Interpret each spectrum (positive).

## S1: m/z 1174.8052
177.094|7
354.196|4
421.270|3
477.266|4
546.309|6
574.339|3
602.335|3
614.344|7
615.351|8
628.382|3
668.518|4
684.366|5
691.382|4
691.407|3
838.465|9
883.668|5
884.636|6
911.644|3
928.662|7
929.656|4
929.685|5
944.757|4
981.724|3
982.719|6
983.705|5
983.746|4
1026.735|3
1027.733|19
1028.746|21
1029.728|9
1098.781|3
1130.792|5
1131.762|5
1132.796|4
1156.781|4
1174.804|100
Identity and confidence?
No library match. No formula scored well. Mass differences fit C2H2O to 1132.796, C6H10O4 to 1028.746. Observed at 202 s.

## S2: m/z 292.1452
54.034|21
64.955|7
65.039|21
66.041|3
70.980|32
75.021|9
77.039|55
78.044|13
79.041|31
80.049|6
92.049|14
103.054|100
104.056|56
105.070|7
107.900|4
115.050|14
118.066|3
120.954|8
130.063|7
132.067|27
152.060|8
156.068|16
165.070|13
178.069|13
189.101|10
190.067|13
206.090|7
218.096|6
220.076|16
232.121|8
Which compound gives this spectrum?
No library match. No formula scored well. By mass alone: 105.070 C8H9+, 103.054 C8H7+, 92.049 C6H6N+, 65.039 C5H5+, 54.034 C3H4N+. Observed at 78 s.

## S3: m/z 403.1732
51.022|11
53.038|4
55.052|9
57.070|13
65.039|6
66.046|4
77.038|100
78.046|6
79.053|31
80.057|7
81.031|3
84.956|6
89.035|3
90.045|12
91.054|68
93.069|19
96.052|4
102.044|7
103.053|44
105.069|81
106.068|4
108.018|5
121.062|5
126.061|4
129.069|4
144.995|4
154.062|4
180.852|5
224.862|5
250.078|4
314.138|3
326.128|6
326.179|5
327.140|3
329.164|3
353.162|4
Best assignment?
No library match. No formula scored well. By mass alone: 108.018 C4H2N3O+, 65.039 C5H5+, 57.070 C4H9+. Observed at 97 s.

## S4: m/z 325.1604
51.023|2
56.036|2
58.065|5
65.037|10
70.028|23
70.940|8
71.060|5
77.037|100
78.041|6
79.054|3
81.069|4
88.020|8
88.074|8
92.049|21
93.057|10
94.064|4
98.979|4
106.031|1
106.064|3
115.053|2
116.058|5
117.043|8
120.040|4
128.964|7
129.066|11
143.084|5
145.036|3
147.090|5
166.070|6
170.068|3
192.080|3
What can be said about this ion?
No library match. No formula scored well. By mass alone: 92.049 C6H6N+, 88.074 C4H10NO+, 71.060 C3H7N2+, 70.028 C3H4NO+. Observed at 89 s.

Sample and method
Organism or sample type: Antarctic bacteria
Acquired on: Agilent QTOF
Medium: ES
Treatment: lipopolysaccharide (LPS)
Title: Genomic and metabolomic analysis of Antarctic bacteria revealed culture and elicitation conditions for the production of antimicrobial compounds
Keywords: Metabolome, Antarctic, Bacteria
